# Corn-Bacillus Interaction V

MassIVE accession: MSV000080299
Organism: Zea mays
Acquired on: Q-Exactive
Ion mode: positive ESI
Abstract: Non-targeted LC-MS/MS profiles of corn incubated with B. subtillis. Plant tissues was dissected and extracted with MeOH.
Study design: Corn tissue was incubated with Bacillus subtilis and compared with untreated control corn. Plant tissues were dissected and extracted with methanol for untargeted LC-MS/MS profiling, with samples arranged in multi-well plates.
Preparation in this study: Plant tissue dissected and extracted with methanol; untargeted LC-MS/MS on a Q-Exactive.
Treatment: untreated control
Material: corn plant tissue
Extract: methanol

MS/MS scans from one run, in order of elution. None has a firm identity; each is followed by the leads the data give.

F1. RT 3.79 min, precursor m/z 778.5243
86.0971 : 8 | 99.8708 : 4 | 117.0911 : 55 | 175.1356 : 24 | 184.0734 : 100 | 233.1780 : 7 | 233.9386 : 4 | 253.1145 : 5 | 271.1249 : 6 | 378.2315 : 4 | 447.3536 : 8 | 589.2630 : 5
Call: By mass alone: 117.0911 C6H13O2+, 86.0971 C5H12N+. No confident formula. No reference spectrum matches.

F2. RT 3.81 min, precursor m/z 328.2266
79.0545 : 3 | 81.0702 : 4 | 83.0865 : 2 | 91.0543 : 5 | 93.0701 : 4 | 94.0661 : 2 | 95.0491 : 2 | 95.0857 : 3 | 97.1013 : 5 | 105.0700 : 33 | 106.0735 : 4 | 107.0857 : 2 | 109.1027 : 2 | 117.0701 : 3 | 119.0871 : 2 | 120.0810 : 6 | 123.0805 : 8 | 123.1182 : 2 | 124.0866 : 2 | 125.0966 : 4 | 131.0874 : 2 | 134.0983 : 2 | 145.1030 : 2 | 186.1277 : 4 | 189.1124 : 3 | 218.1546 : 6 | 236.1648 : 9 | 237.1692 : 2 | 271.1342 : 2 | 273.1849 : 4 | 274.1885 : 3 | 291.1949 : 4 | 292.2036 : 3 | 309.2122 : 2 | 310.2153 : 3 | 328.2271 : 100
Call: Tentative formulas, best first: C21H30NO2+ (score 0.88, explains 80%). Top candidate: [M+H]+ of C21H29NO2. Under C21H30NO2+: fragments: 310.2153 C21H28NO+, 273.1849 C18H25O2+, 236.1648 C14H22NO2+, 218.1546 C14H20NO+, 186.1277 C13H16N+, 125.0966 C8H13O+, 123.0805 C8H11O+, 120.0810 C8H10N+, 117.0701 C9H9+, 107.0857 C8H11+, 105.0700 C8H9+, 97.1013 C7H13+, 95.0857 C7H11+, 95.0491 C6H7O+, 94.0661 C6H8N+, 93.0701 C7H9+, 91.0543 C7H7+, 83.0865 C6H11+, 81.0702 C6H9+, 79.0545 C6H7+. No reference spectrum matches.

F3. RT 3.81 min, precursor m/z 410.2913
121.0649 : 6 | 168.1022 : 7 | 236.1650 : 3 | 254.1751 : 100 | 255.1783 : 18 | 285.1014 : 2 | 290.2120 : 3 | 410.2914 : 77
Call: Tentative composition C23H40NO5+. This scan alone may not settle the call.
Annotated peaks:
  410.2914 C23H40NO5+ (precursor)
  254.1751 C14H24NO3+
  168.1022 C9H14NO2+
  121.0649 C8H9O+

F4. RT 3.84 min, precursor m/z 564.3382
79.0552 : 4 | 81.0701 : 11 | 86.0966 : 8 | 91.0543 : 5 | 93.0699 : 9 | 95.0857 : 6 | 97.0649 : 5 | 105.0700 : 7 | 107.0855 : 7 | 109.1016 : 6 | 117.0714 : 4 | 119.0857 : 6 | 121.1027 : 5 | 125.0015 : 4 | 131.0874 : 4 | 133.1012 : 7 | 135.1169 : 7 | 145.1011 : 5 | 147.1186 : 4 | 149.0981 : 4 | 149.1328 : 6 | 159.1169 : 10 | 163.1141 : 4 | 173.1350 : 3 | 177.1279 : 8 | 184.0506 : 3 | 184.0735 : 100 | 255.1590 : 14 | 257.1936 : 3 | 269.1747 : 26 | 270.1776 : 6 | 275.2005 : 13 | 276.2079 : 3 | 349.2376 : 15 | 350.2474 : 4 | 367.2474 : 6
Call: By mass alone: 159.1169 C12H15+, 149.1328 C11H17+, 145.1011 C11H13+, 135.1169 C10H15+, 133.1012 C10H13+, 119.0857 C9H11+, 109.1016 C8H13+, 107.0855 C8H11+, 105.0700 C8H9+, 97.0649 C6H9O+, 95.0857 C7H11+, 93.0699 C7H9+, 91.0543 C7H7+, 86.0966 C5H12N+, 81.0701 C6H9+. No confident formula. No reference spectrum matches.

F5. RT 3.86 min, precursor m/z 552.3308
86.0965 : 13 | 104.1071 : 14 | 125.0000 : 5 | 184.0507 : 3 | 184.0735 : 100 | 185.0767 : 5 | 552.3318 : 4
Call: Tentatively the lipid LPC 18:2;O2 (C26H50NO9P, [M+H]+).
Annotated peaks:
  552.3318 C26H51NO9P+ (precursor)
  184.0735 C5H15NO4P+
  125.0000 C2H6O4P+
  104.1071 C5H14NO+
  86.0965 C5H12N+

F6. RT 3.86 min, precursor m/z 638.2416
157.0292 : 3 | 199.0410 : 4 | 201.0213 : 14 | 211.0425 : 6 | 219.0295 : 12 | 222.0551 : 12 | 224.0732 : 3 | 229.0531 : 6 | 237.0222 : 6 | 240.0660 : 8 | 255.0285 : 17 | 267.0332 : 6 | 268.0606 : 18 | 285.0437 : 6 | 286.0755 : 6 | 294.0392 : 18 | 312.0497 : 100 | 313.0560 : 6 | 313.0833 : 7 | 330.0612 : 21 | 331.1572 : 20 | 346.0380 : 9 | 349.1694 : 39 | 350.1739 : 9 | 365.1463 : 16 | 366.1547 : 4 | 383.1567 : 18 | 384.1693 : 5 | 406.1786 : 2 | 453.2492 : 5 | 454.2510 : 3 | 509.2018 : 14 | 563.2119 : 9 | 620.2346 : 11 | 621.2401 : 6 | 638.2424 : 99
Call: Tentative formulas, best first: C28H41NNaO14+ (score 0.15, explains 100%). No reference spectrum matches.

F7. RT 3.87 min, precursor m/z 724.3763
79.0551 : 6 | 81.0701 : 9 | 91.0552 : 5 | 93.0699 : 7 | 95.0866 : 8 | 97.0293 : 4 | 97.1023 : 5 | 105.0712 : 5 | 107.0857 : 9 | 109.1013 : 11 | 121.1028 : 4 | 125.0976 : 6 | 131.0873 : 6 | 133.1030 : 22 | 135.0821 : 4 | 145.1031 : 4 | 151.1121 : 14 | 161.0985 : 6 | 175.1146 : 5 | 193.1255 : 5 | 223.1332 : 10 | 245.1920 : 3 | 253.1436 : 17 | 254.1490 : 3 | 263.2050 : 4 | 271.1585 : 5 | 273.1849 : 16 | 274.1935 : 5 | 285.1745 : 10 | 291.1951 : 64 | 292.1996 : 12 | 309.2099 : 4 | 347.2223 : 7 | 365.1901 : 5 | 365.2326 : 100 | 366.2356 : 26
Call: C33H58NO16+; most likely C33H54O16 as [M+NH4]+. No structure assigned. This ion alone may not settle the call.
Annotated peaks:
  365.2326 C21H33O5+
  365.1901 C27H25O+
  347.2223 C21H31O4+
  291.1951 C18H27O3+
  273.1849 C18H25O2+
  253.1436 C14H21O4+
  223.1332 C13H19O3+
  151.1121 C10H15O+
  109.1013 C8H13+
  107.0857 C8H11+
  97.1023 C7H13+
  95.0866 C7H11+
  93.0699 C7H9+
  91.0552 C7H7+
  81.0701 C6H9+
  79.0551 C6H7+

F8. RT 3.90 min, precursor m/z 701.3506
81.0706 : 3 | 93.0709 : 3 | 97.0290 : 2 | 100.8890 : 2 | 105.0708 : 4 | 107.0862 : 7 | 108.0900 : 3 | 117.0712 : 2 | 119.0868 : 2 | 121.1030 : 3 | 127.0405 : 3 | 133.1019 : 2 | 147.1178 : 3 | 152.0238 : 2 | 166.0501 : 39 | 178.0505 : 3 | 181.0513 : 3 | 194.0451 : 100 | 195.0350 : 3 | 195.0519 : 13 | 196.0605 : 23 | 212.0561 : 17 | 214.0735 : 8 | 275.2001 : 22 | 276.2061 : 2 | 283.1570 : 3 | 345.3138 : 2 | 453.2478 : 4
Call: Tentative formulas, best first: C40H47F2N4O5+ (score 0.53, explains 97%). Top candidate: [M+H]+ of C40H46F2N4O5. Under C40H47F2N4O5+: main product ions: 275.2001 C18H27O2+, 212.0561 C9H10NO5+, 196.0605 C9H10NO4+, 194.0451 C9H8NO4+, 166.0501 C8H8NO3+. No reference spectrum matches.
